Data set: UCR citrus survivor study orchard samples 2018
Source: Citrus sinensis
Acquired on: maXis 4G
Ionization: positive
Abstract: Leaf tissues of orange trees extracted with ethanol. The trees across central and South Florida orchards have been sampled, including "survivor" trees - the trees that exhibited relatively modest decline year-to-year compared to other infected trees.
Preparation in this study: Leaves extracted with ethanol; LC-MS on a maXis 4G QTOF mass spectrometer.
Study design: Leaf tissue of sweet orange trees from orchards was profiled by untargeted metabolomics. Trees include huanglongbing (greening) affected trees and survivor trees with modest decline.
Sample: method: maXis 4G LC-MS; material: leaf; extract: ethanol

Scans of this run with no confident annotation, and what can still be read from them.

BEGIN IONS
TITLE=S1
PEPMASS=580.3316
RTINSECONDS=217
127.038 13 C6H7O3+
145.052 5
149.021 8
151.040 7 C8H7O3+
167.069 10
177.056 15 C13H7N+•
207.068 11 C14H9NO+•
235.065 7
271.059 57 C15H11O5+
272.063 10
273.072 6
314.268 11 C18H36NO3+
332.278 9 C18H38NO4+
338.148 7
349.146 33
350.146 10 C14H24NO9+
577.228 8
580.332 100 C27H50NO12+ precursor
END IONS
Ion formula probably C27H50NO12+. This scan alone may not settle the call. Confidence 0.81.

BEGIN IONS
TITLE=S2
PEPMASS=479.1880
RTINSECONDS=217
95.086 1
145.050 1
203.052 1
213.126 1
217.158 1
229.085 1
245.063 1
251.068 32
251.130 1
252.070 5
269.080 5
270.086 2
289.052 28 C9H14NaO9+
290.059 3
291.065 1
435.201 3
477.137 10
479.189 100 C22H32NaO10+ precursor
END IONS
Ion C22H32NaO10+, likely [M+Na]+ of C22H32O10; structure open. Confidence 0.72.
Candidates for C22H32O10 [M+Na]+, with the chance of each: CC1=CC(=O)CC(C)(C)C1C=CC(C)OC1OC(COC(=O)CC(=O)O)C(O)C(O)C1O (in silico) (11%); CC(=O)C=CC1C(C)=CC(OC2OC(COC(=O)CC(=O)O)C(O)C(O)C2O)CC1(C)C (in silico) (3%); none of these (86%)

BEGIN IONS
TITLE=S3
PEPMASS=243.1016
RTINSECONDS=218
103.055 5 C8H7+
117.071 7 C9H9+
129.069 8
131.049 44 C9H7O+
159.045 8 C10H7O2+ loss of C5H8O
173.061 8
175.039 12 C10H7O3+ loss of C5H8
177.055 6 C10H9O3+ loss of C5H6
187.037 15
189.055 34 C11H9O3+ loss of C4H6
190.057 7
197.061 6 C13H9O2+ loss of C2H6O
201.053 30
210.070 5
213.055 10 C13H9O3+ loss of C2H6
213.097 6
215.068 7
243.101 100 C15H15O3+ precursor
END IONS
Composition C15H15O3+; not identified further. This scan alone may not settle the call. Confidence 0.96.

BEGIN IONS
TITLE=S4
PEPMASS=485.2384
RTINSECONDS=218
121.100 18
127.040 23 C6H7O3+
133.100 17
135.116 15 C10H15+
145.103 17
159.115 20
161.134 20
189.054 19 C11H9O3+
201.164 21 C15H21+
203.178 15
217.162 16
219.175 29 C15H23O+
229.089 39
231.049 15
237.185 60 C15H25O2+
243.100 23
259.097 100 C15H15O4+
260.103 25
END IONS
Ion formula probably C24H37O10+. Confidence 0.82.

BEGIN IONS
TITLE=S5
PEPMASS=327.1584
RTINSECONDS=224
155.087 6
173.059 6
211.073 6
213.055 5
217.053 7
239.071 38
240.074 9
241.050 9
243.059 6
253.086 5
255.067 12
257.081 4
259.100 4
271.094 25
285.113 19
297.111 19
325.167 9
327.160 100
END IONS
Composition C20H23O4+; not identified further. This scan alone may not settle the call.

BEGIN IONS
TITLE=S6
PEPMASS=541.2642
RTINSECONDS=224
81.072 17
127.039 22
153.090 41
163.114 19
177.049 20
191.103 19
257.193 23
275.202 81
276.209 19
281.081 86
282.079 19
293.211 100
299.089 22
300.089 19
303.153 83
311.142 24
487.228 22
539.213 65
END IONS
Ion formula probably C27H41O11+. This scan alone may not settle the call.

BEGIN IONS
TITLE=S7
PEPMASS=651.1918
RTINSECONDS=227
85.029 10 C4H5O2+
105.017 10 C3H5O4+
127.039 7 C6H7O3+
129.055 12 C6H9O3+
131.048 7 C9H7O+
145.048 5
147.064 6 C6H11O4+
153.019 23 C7H5O4+
177.054 9 C10H9O3+
193.053 5
231.049 6 C9H11O7+
255.085 4
257.082 100 C15H13O4+
258.087 19
299.089 5
325.104 6
405.118 4 C20H21O9+
505.145 5
END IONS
Ion formula probably C30H35O16+. This scan alone may not settle the call. Confidence 0.87.

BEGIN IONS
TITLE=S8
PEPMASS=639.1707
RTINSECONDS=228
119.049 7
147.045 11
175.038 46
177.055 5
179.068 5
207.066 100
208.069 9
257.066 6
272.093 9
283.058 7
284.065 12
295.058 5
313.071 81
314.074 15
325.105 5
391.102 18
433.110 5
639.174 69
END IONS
Ion formula probably C32H31O14+. This scan alone may not settle the call.

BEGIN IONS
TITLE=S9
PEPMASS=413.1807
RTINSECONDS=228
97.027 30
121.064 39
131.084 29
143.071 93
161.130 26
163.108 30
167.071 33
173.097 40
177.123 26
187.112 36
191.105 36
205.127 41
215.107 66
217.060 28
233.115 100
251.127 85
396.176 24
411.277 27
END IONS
Composition C20H29O9+; not identified further.

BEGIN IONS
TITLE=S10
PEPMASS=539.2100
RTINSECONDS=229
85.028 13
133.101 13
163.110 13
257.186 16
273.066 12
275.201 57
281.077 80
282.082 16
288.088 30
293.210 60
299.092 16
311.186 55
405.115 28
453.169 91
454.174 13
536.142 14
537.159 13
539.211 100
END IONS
Small ions: 133.101 C10H13+, 85.028 C4H5O2+. No confident formula. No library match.

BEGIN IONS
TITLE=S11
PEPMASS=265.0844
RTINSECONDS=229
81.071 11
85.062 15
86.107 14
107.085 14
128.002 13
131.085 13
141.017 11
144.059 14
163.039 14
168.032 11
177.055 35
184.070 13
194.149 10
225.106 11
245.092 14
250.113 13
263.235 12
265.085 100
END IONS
Small ions: 107.085 C8H11+. No confident formula. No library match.

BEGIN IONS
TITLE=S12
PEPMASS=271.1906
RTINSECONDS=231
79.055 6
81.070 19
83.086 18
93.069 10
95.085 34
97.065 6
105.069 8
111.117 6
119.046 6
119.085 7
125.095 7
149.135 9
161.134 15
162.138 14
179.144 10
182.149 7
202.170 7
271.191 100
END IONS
Composition C15H27O4+; not identified further.

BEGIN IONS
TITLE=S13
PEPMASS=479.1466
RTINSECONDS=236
127.040 5
145.050 5 C6H9O4+
147.115 4
156.944 3
163.120 3
167.070 6 C9H11O3+
175.146 3
177.057 4
187.152 3
201.088 3
219.099 15
241.100 3
251.068 100 C14H12NaO3+
252.071 13
269.079 12 C14H14NaO4+
281.175 3
344.177 3
461.168 3
END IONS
Ion formula probably C28H24NaO6+. Class: Pyrans. Confidence 0.60.

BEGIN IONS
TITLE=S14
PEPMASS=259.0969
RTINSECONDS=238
177.053 1
187.040 1
189.055 5 C11H9O3+ loss of C4H6O
201.055 4 C12H9O3+ loss of C3H6O
202.026 2 C11H6O4+•
202.087 2
203.031 1
205.048 5
213.054 3 C13H9O3+ loss of C2H6O
217.050 4 C12H9O4+ loss of C3H6
227.071 8 C14H11O3+ loss of CH4O
228.075 1
229.049 19 C13H9O4+ loss of C2H6
230.052 2
243.067 2
243.105 2
244.072 3 C14H12O4+•
259.097 100 C15H15O4+ precursor
END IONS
Ion C15H15O4+, likely [M+H]+ of C15H14O4; structure open. Class: Coumarins and derivatives. Confidence 0.90.
Candidates for C15H14O4 [M+H]+, with the chance of each: Xanthoxyletin, COc1c2c(cc3oc(=O)ccc13)OC(C)(C)C=C2 (24%); 5-Methoxyseselin, COc1cc2c(c3oc(=O)ccc13)C=CC(C)(C)O2 (7%); none of these (69%)

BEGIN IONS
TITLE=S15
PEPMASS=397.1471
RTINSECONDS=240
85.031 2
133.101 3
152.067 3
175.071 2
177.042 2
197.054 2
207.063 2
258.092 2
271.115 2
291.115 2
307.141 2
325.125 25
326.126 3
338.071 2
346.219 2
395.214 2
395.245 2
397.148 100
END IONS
Small ions: 133.101 C10H13+. No confident formula. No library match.
